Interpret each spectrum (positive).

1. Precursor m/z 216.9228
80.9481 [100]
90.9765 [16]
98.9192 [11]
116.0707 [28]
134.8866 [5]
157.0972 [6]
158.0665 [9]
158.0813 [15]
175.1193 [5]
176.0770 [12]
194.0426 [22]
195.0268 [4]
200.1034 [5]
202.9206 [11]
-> Formula: undetermined. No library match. Elutes at 0.3 min.

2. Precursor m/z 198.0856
82.9450 [8]
95.0607 [20] C5H7N2+
100.0243 [10]
138.0527 [60] C5H9NNaO2+ (loss of CH4N2O)
139.0370 [7] C5H8NaO3+ (loss of CH5N3)
152.0695 [9]
152.0800 [13] C5H11N3NaO+ (loss of CH2O2)
153.0637 [39] C5H10N2NaO2+ (loss of CH3NO)
154.1340 [12]
179.9811 [22]
180.0747 [100] C6H11N3NaO2+ (loss of H2O)
180.1015 [11]
181.0589 [7] C6H10N2NaO3+ (loss of NH3)
198.0856 [42] C6H13N3NaO3+ (precursor)
-> Tentative composition C6H13N3NaO3+. Estimated probability 0.89. Elutes at 0.4 min.

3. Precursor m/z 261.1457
84.0447 [2]
84.9598 [4]
86.0966 [100] C5H12N+
102.0550 [2]
130.0501 [5] C5H8NO3+
144.1020 [4] C7H14NO2+
148.0605 [26] C5H10NO4+
214.9031 [9]
229.0679 [9]
232.9137 [3]
261.1444 [10] C11H21N2O5+ (precursor)
-> [M+H]+ of C11H20N2O5; a weak lead is 2-[[(2S)-2-aminohexanoyl]amino]pentanedioic acid, CCCCC(N)C(=O)NC(CCC(=O)O)C(=O)O or something close to it. Class: Carboxylic acids and derivatives. Estimated probability 0.53. Elutes at 0.4 min.

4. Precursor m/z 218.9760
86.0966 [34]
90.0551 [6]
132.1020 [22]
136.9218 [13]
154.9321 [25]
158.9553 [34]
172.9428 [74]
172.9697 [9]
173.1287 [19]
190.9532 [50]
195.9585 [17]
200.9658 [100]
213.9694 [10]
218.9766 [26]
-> Mass differences fit H2O to 200.9658, C2H4O2 to 158.9553. Formula: undetermined. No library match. Elutes at 0.5 min.

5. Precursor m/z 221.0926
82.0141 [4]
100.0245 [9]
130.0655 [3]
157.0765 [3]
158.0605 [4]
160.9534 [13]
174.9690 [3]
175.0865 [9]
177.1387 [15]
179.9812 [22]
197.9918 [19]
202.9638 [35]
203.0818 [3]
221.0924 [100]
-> C11H13N2O3+; most likely C11H12N2O3 as [M+H]+. No structure assigned. Elutes at 0.5 min.

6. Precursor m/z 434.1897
112.1120 [4] C7H14N+
127.0868 [8] C6H11N2O+
138.0075 [3]
169.0973 [26] C8H13N2O2+
201.0686 [14] C8H13N2O2S+
257.1989 [4]
266.0982 [3] C14H18O3S+•
272.1433 [3] C12H22N3O2S+
273.2982 [3]
306.1310 [4] C12H24N3O2S2+
323.1568 [12] C12H27N4O2S2+
392.1769 [5]
416.1783 [5] C17H30N5O3S2+ (loss of H2O)
434.1891 [100] C17H32N5O4S2+ (precursor)
-> C17H32N5O4S2+; most likely C17H31N5O4S2 as [M+H]+. No structure assigned. A better scan would help confirm this. Estimated probability 0.79. Elutes at 0.5 min.

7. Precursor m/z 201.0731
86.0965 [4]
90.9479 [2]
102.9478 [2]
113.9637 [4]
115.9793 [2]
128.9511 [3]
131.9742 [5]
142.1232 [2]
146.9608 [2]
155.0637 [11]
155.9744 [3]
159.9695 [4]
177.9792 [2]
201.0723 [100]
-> Formula: undetermined. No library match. Elutes at 0.5 min.

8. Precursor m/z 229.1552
86.0966 [53] C5H12N+
116.0707 [100] C5H10NO2+
183.1135 [3]
229.1549 [15] C11H21N2O3+ (precursor)
-> [M+H]+ of C11H20N2O3; a weak lead is H-Ile-Pro-OH, CCC(C)C(N)C(=O)N1CCCC1C(=O)O or something close to it. Class: Carboxylic acids and derivatives. Estimated probability 0.51. Elutes at 1.0 min.
Possible structures for C11H20N2O3 [M+H]+ (probability): 18% H-Ile-Pro-OH, CCC(C)C(N)C(=O)N1CCCC1C(=O)O; 14% Leucylproline, CC(C)CC(N)C(=O)N1CCCC1C(=O)O; 68% other

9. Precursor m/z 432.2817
87.0443 [5] C4H7O2+
89.0598 [100] C4H9O2+ (piece *CCOCCO)
133.0860 [61] C6H13O3+ (piece *CCOCCOCCO)
177.1121 [19] C8H17O4+ (piece *CCOCCOCCOCCO)
415.2547 [18] C18H39O10+ (loss of NH3)
-> [M+NH4]+ of C18H38O10, probably Nonaethylene glycol, OCCOCCOCCOCCOCCOCCOCCOCCOCCO. Estimated probability 0.88. Elutes at 2.4 min.
Possible structures for C18H38O10 [M+NH4]+ (probability): 88% Nonaethylene glycol, OCCOCCOCCOCCOCCOCCOCCOCCOCCO; 12% other

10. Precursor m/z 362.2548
79.0544 [15] C6H7+
91.0543 [12] C7H7+
93.0700 [15] C7H9+
97.1012 [18] C7H13+
107.0857 [26] C8H11+
109.1011 [25] C8H13+
119.0857 [20] C9H11+
125.0962 [18] C8H13O+
137.0962 [100] C9H13O+
173.1179 [19] C9H17O3+
189.1114 [18] C9H17O4+
233.1534 [19] C15H21O2+
273.1853 [16] C18H25O2+ (loss of H11NO4)
291.1954 [41] C18H27O3+ (loss of H9NO3)
-> [M+NH4]+ of C18H32O6; a weak lead is delta14-9-PhytoF, CCC(O)C=CC(O)C1CC(O)C(CCCCCCCC(=O)O)O1 or something close to it. Class: Fatty Acyls. Estimated probability 0.56. Elutes at 3.0 min.
Possible structures for C18H32O6 [M+NH4]+ (probability): 7% delta14-9-PhytoF, CCC(O)C=CC(O)C1CC(O)C(CCCCCCCC(=O)O)O1; 5% delta14-10-PhytoF, CCC(O)C=CC1OC(C(O)CCCCCCCC(=O)O)CC1O; 4% FA 18:2+4O, CCC(O)C1CC(O)C(C=CC(O)CCCCCCCC(=O)O)O1; 3% delta10-13-PhytoF, CCC1OC(C(O)C=CC(O)CCCCCCCC(=O)O)CC1O; 81% other

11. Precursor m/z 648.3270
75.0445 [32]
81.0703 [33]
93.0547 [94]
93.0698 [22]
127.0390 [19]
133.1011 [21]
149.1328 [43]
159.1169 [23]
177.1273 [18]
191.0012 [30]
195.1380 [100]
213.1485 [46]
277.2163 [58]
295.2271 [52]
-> Small ions: 159.1169 C12H15+, 149.1328 C11H17+, 133.1011 C10H13+, 127.0390 C6H7O3+, 93.0698 C7H9+, 93.0547 C3H9O3+, 81.0703 C6H9+, 75.0445 C3H7O2+. Formula: undetermined. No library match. Elutes at 3.1 min.

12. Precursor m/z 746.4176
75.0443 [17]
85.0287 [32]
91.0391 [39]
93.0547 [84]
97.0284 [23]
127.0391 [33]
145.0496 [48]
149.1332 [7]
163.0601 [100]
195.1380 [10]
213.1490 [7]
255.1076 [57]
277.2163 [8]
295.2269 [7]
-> Small ions: 163.0601 C6H11O5+, 145.0496 C6H9O4+, 127.0391 C6H7O3+, 97.0284 C5H5O2+, 93.0547 C3H9O3+, 91.0391 C3H7O3+, 85.0287 C4H5O2+, 75.0443 C3H7O2+. Often a marker: 163.0601 (hexose oxonium); isomers are possible. Formula: undetermined. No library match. Elutes at 3.2 min.

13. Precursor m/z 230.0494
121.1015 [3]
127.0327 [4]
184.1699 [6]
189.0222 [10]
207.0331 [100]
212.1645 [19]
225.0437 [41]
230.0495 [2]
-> Likely siloxane background ion. Estimated probability 0.95. Elutes at 3.3 min.

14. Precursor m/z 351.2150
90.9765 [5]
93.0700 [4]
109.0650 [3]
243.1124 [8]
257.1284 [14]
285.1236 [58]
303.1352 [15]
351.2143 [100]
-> Tentative composition C18H32NaO5+. This ion alone may not settle the call. Elutes at 3.3 min.

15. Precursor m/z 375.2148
311.8542 [2]
315.1132 [11]
322.8555 [2]
343.1081 [10]
357.2038 [46] C20H30NaO4+ (loss of H2O)
375.2141 [100] C20H32NaO5+ (precursor)
-> [M+Na]+ of C20H32O5; a weak lead is Prostaglandin E2, CCCCCC(O)C=CC1C(O)CC(=O)C1CC=CCCCC(=O)O or something close to it. Estimated probability 0.52. Elutes at 3.6 min.
Possible structures for C20H32O5 [M+Na]+ (probability): 41% Prostaglandin E2, CCCCCC(O)C=CC1C(O)CC(=O)C1CC=CCCCC(=O)O; 18% PGI2, CCCCCC(O)C=CC1C(O)CC2OC(=CCCCC(=O)O)CC21; 9% PGD2 (LMFA03010004), CCCCCC(O)C=CC1C(=O)CC(O)C1CC=CCCCC(=O)O; 6% CCCCCC1C(=O)CC(O)C1C=CC(O)CC=CCCCC(=O)O; 26% other

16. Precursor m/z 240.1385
80.9943 [3]
91.0543 [27] C7H7+ benzyl/tropylium
95.9829 [3]
105.0700 [100] C8H9+ (piece *CCc1ccccc1)
122.0965 [77] C8H12N+ (piece *NCCc1ccccc1)
240.1396 [33] C16H18NO+ (precursor)
-> [M+H]+ of C16H17NO, probably 2-phenyl-N-(2-phenylethyl)acetamide, O=C(Cc1ccccc1)NCCc1ccccc1. Estimated probability 0.72. Elutes at 4.0 min.
Possible structures for C16H17NO [M+H]+ (probability): 72% 2-phenyl-N-(2-phenylethyl)acetamide, O=C(Cc1ccccc1)NCCc1ccccc1; 28% other

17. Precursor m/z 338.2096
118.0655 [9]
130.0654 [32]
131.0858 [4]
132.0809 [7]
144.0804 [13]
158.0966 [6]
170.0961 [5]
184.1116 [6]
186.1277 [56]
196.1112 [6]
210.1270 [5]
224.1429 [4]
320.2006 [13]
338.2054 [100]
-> Small ions: 170.0961 C12H12N+, 158.0966 C11H12N+, 144.0804 C10H10N+, 132.0809 C9H10N+, 131.0858 C10H11+, 130.0654 C9H8N+, 118.0655 C8H8N+. Often a marker: 130.0654 (indole methylene); isomers are possible. Tentative formulas, best first: C15H33NO5P+ (score 0.18, explains 74%). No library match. Elutes at 4.0 min.

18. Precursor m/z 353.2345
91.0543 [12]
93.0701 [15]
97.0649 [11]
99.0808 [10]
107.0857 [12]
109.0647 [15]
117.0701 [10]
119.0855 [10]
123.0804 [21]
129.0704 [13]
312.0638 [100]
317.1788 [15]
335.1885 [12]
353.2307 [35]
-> Small ions: 129.0704 C10H9+, 123.0804 C8H11O+, 119.0855 C9H11+, 117.0701 C9H9+, 109.0647 C7H9O+, 107.0857 C8H11+, 99.0808 C6H11O+, 97.0649 C6H9O+, 93.0701 C7H9+, 91.0543 C7H7+. Formula: undetermined. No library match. Elutes at 4.1 min.

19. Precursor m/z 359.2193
109.1012 [14] C8H13+
180.1794 [3]
185.9650 [3]
292.3230 [3]
295.3104 [3]
341.2090 [13] C20H30NaO3+ (loss of H2O)
359.2180 [100] C20H32NaO4+ (precursor)
-> Tentative composition C20H32NaO4+. Estimated probability 0.86. Elutes at 4.1 min.

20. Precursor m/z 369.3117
83.0857 [26] C6H11+
95.0855 [12] C7H11+
97.1011 [21] C7H13+
115.0866 [72] C5H11N2O+
121.1009 [14] C9H13+
135.1167 [14] C10H15+
236.2377 [14] C16H30N+
237.2212 [33] C16H29O+
305.2964 [31] C20H37N2+ (loss of CH2O2 + H2O)
309.2896 [20] C19H37N2O+ (loss of C2H4O2)
333.2896 [60] C21H37N2O+ (loss of 2 H2O)
351.3008 [100] C21H39N2O2+ (loss of H2O)
352.2843 [17] C21H38NO3+ (loss of NH3)
369.3118 [16] C21H41N2O3+ (precursor)
-> Probably FA 16:1 amide of ornithine, C21H40N2O3, as [M+H]+. Estimated probability 0.83. Elutes at 4.6 min.

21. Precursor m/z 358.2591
81.0702 [2]
92.0791 [2]
95.0855 [3]
111.0442 [6] C6H7O2+
137.0598 [31] C8H9O2+
161.0961 [3]
175.1121 [2]
199.2488 [2]
203.1787 [4]
213.1650 [3]
231.1756 [4]
249.1854 [7] C16H25O2+
277.1798 [100] C17H25O3+ (loss of C2H11NO2)
295.1902 [21] C17H27O4+ (loss of C2H9NO)
-> [M+NH4]+ of C19H32O5; a weak lead is COC(=O)CCCCCCCCCCC1(OC)OC(=O)C(C)=C1C or something close to it. Estimated probability 0.51. Elutes at 4.6 min.
Possible structures for C19H32O5 [M+NH4]+ (probability): 42% COC(=O)CCCCCCCCCCC1(OC)OC(=O)C(C)=C1C; 4% COC1(OC)CC(=O)C(CCCCCCCCCCO)=C(C)C1=O; 54% other

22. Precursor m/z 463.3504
93.9297 [3]
115.9707 [3]
137.0685 [85] C5H10N2NaO+
153.8570 [3]
445.3411 [10] C25H46N2NaO3+ (loss of H2O)
446.3245 [7] C25H45NNaO4+ (loss of NH3)
463.3507 [100] C25H48N2NaO4+ (precursor)
-> C25H48N2NaO4+; most likely C25H48N2O4 as [M+Na]+. No structure assigned. Class: Carboxylic acids and derivatives. Estimated probability 0.82. Elutes at 4.8 min.

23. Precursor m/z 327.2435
81.0701 [8] C6H9+
95.0856 [9] C7H11+
99.0803 [11] C6H11O+
109.0648 [7] C7H9O+
165.1275 [16] C11H17O+
166.1308 [21]
167.1332 [12]
182.1625 [7]
263.2278 [18]
281.2386 [6]
291.2226 [42]
307.2275 [10]
309.2330 [100] C21H29N2+ (loss of H2O)
310.3107 [19]
-> C21H31N2O+; most likely C21H30N2O as [M+H]+. No structure assigned. Estimated probability 0.82. Elutes at 4.9 min.
Possible structures for C21H30N2O [M+H]+ (probability): 15% Quinacainol, CC(C)(C)c1cc(C(O)CCC2CCNCC2)c2ccccc2n1; 3% Cc1[nH]nc2c1C1(C)CCC3C(CC=C4CC(O)CCC43C)C1C2; 82% other

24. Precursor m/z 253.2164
79.0545 [17] C6H7+
81.0700 [42] C6H9+
83.0857 [31] C6H11+
85.1013 [100] C6H13+
95.0856 [58] C7H11+
97.1012 [24] C7H13+
107.0856 [29] C8H11+
109.1012 [26] C8H13+
111.1170 [11] C8H15+
113.0961 [78] C7H13O+
121.1009 [13] C9H13+
123.1169 [15] C9H15+
133.1011 [17] C10H13+
217.1953 [14] C16H25+ (loss of 2 H2O)
-> Tentatively 10-keto palmitic acid, CCCCCCC(=O)CCCCCCCCC(=O)O (C16H30O3, [M+H-H2O]+). Estimated probability 0.56. Elutes at 5.1 min.
Possible structures for C16H30O3 [M+H-H2O]+ (probability): 56% 10-keto palmitic acid, CCCCCCC(=O)CCCCCCCCC(=O)O; 44% other

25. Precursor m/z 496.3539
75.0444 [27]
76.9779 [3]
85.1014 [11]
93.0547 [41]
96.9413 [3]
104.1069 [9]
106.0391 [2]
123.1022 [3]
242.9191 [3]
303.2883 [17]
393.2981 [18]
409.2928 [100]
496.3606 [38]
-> Small ions: 104.1069 C5H14NO+, 93.0547 C3H9O3+, 85.1014 C6H13+, 75.0444 C3H7O2+. Formula: undetermined. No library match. Elutes at 5.3 min.

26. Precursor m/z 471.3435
81.0701 [5] C6H9+
82.0289 [5] C4H4NO+
84.0445 [9] C4H6NO+
95.0855 [5] C7H11+
100.0393 [71] C4H6NO2+
127.0504 [9] C5H7N2O2+
128.0342 [25] C5H6NO3+
141.0658 [11] C6H9N2O2+
145.0607 [19] C5H9N2O3+
146.0448 [100] C5H8NO4+
163.0713 [28] C5H11N2O4+
187.0713 [28] C7H11N2O4+
291.2687 [5] C20H35O+
453.3334 [14] C25H45N2O5+ (loss of H2O)
-> C25H47N2O6+; most likely C25H46N2O6 as [M+H]+. No structure assigned. Estimated probability 0.88. Elutes at 5.4 min.

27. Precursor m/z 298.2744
79.0544 [5] C6H7+
81.0701 [16] C6H9+
83.0858 [11] C6H11+
93.0699 [6] C7H9+
95.0856 [9] C7H11+
97.0648 [6] C6H9O+
97.1012 [9] C7H13+
107.0856 [7] C8H11+
121.1013 [12] C9H13+
135.1169 [10] C10H15+
219.2114 [6] C16H27+ (loss of C2H9NO2)
280.2636 [13] C18H34NO+ (loss of H2O)
281.2475 [12] C18H33O2+ (loss of NH3)
298.2743 [100] C18H36NO2+ (precursor)
-> A weak lead: NAE 16:1, C18H35NO2, [M+H]+. Estimated probability 0.95. Elutes at 5.5 min.

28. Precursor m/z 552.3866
140.0683 [63] C5H11NNaO2+
211.7504 [4]
240.2444 [4]
379.9175 [5]
431.3134 [100] C25H44NaO4+
449.3225 [33] C25H46NaO5+
465.3166 [13]
542.4293 [6]
552.3848 [31] C29H55NNaO7+ (precursor)
-> Tentative composition C29H55NNaO7+. Estimated probability 0.50. Elutes at 5.7 min.

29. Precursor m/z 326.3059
81.0702 [16] C6H9+
83.0857 [17] C6H11+
93.0697 [6] C7H9+
95.0856 [16] C7H11+
97.1011 [9] C7H13+
107.0853 [6] C8H11+
109.1012 [11] C8H13+
121.1011 [14] C9H13+
135.1165 [9] C10H15+
149.1322 [5] C11H17+
265.2530 [4] C18H33O+ (loss of C2H7NO)
308.2946 [17] C20H38NO+ (loss of H2O)
309.2785 [30] C20H37O2+ (loss of NH3)
326.3054 [100] C20H40NO2+ (precursor)
-> A weak lead: NAE 18:1, C20H39NO2, [M+H]+. Estimated probability 0.53. Elutes at 6.3 min.

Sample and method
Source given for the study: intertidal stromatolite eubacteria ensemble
Mass spectrometer: Q Exactive
Study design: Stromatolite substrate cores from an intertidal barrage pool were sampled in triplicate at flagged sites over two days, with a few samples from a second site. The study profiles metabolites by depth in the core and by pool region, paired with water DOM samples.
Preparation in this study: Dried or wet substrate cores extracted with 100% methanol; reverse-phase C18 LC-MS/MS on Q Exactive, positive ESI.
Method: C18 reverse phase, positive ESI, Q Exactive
Core depth: middle
Time: day 2
Material: stromatolite substrate core
Setting: Middle of pool
Extract: methanol (100%)
Dataset: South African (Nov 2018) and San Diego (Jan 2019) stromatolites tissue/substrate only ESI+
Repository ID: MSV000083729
